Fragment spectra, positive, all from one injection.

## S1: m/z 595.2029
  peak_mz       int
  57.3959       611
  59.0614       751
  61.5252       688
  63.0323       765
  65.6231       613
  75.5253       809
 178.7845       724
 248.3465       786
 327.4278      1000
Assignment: Best ion formula, uncertain: C28H28N8NaO6+. Much of the strong signal is not assigned to this ion. RT 299 s.

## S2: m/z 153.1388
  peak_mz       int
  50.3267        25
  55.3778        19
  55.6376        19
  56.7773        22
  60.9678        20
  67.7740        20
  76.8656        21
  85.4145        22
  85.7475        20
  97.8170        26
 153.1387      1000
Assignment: Ion formula C9H17N2+; adduct and structure open. This scan alone may not settle the call. RT 296 s.

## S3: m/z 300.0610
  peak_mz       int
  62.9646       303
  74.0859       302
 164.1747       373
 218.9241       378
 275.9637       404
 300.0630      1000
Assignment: Likely inorganic or metal-containing ion. RT 298 s.

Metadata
Organism or sample type: Homo sapiens
MS platform: Thermo Scientific Q Exactive Orbitrap
Study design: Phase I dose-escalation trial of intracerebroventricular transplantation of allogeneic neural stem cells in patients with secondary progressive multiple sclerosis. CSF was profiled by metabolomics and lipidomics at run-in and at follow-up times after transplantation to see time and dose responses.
Time: 1 month after transplantation
Clinical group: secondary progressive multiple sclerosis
Material: cerebrospinal fluid
Method: lipidomics positive mode
Treatment: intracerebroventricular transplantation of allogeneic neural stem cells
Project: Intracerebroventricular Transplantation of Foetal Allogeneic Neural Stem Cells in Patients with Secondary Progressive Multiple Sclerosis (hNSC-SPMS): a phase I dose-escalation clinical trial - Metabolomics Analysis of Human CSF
